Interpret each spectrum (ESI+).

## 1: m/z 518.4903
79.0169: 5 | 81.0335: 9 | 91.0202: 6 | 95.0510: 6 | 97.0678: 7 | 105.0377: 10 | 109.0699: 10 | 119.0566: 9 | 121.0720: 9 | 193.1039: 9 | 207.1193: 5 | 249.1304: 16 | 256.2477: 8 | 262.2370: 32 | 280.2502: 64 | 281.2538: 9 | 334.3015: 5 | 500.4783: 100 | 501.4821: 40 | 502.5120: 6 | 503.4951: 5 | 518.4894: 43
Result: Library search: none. No formula scored well. Neutral losses: H2O to 500.4783. By mass alone: 81.0335 C5H5O+. Retention time: 9.1 min.

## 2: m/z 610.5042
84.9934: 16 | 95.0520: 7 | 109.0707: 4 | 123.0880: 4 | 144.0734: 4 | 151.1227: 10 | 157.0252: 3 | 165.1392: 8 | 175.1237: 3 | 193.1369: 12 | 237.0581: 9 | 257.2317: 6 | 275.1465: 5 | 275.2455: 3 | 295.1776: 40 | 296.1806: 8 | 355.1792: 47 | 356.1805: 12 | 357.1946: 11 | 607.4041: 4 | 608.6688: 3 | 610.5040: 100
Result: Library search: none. No formula scored well. By mass alone: 165.1392 C10H17N2+, 151.1227 C9H15N2+. Retention time: 8.9 min.

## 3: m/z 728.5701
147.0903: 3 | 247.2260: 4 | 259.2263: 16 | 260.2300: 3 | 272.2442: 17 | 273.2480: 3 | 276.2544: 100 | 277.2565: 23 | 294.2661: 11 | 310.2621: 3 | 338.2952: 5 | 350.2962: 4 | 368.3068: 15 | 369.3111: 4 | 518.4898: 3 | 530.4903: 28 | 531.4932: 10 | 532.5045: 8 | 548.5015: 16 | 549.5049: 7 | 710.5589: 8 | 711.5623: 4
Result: Ion formula probably C41H78NO9+. A better scan would help confirm this. Retention time: 9.2 min.

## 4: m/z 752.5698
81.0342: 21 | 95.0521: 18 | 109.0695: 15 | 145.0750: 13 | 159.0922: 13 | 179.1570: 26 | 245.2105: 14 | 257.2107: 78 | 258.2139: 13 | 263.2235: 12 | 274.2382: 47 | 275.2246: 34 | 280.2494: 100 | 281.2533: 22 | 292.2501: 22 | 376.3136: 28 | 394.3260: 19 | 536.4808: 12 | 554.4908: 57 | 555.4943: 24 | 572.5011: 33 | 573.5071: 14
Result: Ion formula probably C43H78NO9+. Another ion of the same compound would help confirm this. Retention time: 9.4 min.

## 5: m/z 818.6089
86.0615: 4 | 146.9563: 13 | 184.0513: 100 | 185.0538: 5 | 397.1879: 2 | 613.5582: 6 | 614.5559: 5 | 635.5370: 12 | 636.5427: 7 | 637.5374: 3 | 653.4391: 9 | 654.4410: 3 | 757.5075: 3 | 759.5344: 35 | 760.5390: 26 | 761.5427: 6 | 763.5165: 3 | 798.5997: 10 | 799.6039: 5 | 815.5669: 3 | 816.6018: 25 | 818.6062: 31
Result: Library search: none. No formula scored well. Neutral losses: HF to 798.5997, C3H9N to 759.5344. Retention time: 9.5 min.

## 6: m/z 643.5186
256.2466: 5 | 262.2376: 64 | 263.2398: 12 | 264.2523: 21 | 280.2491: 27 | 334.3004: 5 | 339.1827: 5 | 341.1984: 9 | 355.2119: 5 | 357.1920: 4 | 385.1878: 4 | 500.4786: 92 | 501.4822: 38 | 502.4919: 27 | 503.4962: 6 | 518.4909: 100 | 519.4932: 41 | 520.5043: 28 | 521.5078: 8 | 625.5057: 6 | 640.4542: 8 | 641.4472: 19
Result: Ion formula probably C36H72N2O5P+. Another ion of the same compound would help confirm this. Retention time: 9.5 min.

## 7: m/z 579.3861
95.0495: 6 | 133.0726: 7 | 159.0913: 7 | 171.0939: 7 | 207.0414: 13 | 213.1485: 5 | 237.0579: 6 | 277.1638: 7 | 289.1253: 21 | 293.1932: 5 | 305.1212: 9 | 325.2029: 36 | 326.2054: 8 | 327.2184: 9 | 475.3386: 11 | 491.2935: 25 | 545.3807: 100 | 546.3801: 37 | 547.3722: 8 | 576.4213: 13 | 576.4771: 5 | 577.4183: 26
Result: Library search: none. No formula scored well. By mass alone: 95.0495 C6H7O+. Retention time: 9.2 min.

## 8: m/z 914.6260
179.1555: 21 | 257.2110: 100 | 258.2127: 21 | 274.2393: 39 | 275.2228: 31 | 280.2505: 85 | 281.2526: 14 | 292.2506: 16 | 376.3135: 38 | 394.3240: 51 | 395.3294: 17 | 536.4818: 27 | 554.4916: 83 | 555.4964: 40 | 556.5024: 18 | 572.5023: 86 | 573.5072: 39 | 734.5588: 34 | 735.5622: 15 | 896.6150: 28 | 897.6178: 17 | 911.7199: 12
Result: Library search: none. No formula scored well. Neutral losses: H2O to 896.6150, C6H12O6 to 734.5588. Retention time: 8.7 min.

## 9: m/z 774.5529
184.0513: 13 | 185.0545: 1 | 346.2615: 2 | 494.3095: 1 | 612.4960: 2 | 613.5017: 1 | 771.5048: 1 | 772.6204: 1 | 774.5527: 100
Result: Probably HexCer 37:4;O3, C43H77NO9, as [M+Na]+. A better scan would help confirm this. Retention time: 9.3 min.

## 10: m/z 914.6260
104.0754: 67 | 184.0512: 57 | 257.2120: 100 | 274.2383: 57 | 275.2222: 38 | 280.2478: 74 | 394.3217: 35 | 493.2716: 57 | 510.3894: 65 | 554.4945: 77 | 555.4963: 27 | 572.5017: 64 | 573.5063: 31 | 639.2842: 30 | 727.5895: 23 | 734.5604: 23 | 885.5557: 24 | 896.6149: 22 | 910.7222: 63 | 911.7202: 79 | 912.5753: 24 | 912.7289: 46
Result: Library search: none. No formula scored well. Neutral losses: H2O to 896.6149, C6H12O6 to 734.5604. Retention time: 8.8 min.

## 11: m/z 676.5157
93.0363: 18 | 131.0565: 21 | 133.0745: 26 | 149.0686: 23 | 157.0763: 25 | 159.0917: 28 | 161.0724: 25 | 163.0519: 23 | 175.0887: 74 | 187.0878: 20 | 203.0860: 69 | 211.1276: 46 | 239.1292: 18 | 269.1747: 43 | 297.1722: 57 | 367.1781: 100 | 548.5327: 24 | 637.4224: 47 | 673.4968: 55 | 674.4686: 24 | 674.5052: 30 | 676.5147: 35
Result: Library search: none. No formula scored well. By mass alone: 157.0763 C10H9N2+. Retention time: 9.6 min.

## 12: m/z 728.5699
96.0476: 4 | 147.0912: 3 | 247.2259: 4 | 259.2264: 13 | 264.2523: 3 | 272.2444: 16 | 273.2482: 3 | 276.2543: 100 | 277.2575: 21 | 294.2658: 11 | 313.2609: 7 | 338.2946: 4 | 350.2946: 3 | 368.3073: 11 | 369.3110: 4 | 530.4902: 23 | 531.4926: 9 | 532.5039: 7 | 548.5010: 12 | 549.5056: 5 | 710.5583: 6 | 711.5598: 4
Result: Probably HexCer 35:2;O3, C41H77NO9, as [M+H]+. A better scan would help confirm this. Retention time: 9.3 min.

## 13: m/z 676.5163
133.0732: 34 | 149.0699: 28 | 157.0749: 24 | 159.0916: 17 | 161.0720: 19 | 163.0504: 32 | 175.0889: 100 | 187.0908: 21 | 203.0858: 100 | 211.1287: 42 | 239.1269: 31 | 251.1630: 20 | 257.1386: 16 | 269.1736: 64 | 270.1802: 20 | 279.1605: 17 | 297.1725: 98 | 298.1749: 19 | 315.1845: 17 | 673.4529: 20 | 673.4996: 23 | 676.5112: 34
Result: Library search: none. No formula scored well. Retention time: 9.5 min.

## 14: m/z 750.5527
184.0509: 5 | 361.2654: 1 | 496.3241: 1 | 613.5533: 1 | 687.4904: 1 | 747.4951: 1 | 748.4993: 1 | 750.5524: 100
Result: Ion formula probably C41H77NNaO9+. Another ion of the same compound would help confirm this. Retention time: 9.2 min.

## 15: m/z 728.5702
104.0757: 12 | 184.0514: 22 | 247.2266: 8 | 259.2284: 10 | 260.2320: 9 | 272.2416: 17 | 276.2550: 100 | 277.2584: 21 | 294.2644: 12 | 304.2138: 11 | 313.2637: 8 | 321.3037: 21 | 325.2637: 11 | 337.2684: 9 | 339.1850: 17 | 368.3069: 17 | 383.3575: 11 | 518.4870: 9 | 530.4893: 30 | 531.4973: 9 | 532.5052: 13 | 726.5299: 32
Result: Main product ions: 531.4973 C32H67O5+, 247.2266 C14H31O3+. Ion formula C41H78NO9+; adduct and structure open. Retention time: 9.3 min.

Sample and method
Organism: Sarcophyton glaucum
Acquired on: maXis
This injection: extract: dichloromethane-methanol (1:1); latitude and longitude as deposited: 7.18 N, 134.36 E; method: C18 reverse phase, ESI positive, maXis; strain: S. glaucum clade F; material: soft coral crude extract; setting: Wonder Channel
Project: Sarcophyton coral samples from Palau
